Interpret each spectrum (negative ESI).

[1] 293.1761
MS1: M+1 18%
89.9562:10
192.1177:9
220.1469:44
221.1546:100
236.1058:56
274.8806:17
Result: Tentative formulas, best first: C17H25O4- (score 0.88, explains 70%). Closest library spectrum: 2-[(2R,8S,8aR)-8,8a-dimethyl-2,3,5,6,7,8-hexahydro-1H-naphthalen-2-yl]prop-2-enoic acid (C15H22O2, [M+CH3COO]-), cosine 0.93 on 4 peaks; too weak to name it. RT 15.3 min. Collision energy 77.

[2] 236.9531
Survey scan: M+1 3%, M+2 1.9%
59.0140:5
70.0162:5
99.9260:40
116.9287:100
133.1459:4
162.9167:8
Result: Reads as metal adduct ion. Confidence 0.53. RT 15.3 min. Collision energy 77.

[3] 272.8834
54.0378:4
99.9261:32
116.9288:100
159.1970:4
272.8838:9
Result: Reads as inorganic or metal-containing ion. Confidence 0.65. RT 15.3 min. Collision energy 77.

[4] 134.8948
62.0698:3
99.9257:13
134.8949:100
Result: Reads as inorganic or metal-containing ion. A better scan would help confirm this. Confidence 0.78. RT 15.3 min. Collision energy 77.

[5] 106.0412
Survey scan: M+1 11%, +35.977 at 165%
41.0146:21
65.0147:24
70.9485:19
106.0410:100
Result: Likely formula C5H5N3 ([M-H]-, ion C5H4N3-). Confidence 0.90. RT 15.3 min. Collision energy 77.
Peak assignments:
- m/z 65.0147 C3HN2- (C2H3N lost)
- m/z 106.0410 precursor

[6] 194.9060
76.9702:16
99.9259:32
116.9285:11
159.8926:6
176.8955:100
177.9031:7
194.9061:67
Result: Reads as inorganic or metal-containing ion. Confidence 0.80. RT 15.3 min. Collision energy 77.

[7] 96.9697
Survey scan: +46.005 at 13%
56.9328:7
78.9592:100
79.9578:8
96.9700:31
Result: Ion formula probably CH2ClO3-. A better scan would help confirm this. Confidence 0.87. RT 15.3 min. Collision energy 77.
Peak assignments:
- m/z 78.9592 CClO2- (H2O lost)
- m/z 96.9700 precursor
Ranked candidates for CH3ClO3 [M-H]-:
- chloromethanetriol, OC(O)(O)Cl, p=21%
- other, p=79%

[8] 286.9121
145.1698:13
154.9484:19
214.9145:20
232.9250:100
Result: Reads as inorganic or metal-containing ion. A better scan would help confirm this. Confidence 0.78. RT 15.4 min. Collision energy 77.

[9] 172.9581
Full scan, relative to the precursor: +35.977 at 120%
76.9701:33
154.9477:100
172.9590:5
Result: Ion formula probably C2H5O5S2-. A better scan would help confirm this. Confidence 0.87. RT 15.4 min. Collision energy 77.
Peak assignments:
- m/z 76.9701 CHO2S- (CH4O3S lost)
- m/z 154.9477 C2H3O4S2- (H2O lost)
- m/z 172.9590 precursor

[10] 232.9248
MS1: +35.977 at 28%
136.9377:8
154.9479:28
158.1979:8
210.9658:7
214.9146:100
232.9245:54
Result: Reads as inorganic or metal-containing ion. Confidence 0.80. RT 15.4 min. Collision energy 77.

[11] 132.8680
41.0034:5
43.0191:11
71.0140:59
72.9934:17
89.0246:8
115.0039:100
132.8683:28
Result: Not annotated. The spectrum may be mixed. RT 15.4 min. Collision energy 77.

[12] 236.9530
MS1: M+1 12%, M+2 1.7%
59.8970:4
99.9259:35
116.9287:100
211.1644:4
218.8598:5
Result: Reads as inorganic or metal-containing ion. A better scan would help confirm this. Confidence 0.78. RT 15.4 min. Collision energy 77.

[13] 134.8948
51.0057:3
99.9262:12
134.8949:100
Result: Reads as inorganic or metal-containing ion. A better scan would help confirm this. Confidence 0.78. RT 15.4 min. Collision energy 77.

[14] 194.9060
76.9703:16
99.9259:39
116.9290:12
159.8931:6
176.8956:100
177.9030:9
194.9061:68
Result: Reads as inorganic or metal-containing ion. Confidence 0.80. RT 15.4 min. Collision energy 77.

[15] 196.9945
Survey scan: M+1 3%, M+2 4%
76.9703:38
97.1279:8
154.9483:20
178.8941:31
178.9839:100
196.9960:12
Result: Reads as inorganic or metal-containing ion. Confidence 0.80. RT 15.4 min. Collision energy 77.

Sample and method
Instrument: Thermo Orbitrap Exploris 240
Run type: pooled QC
Sample: material: Bacterial cells
Project: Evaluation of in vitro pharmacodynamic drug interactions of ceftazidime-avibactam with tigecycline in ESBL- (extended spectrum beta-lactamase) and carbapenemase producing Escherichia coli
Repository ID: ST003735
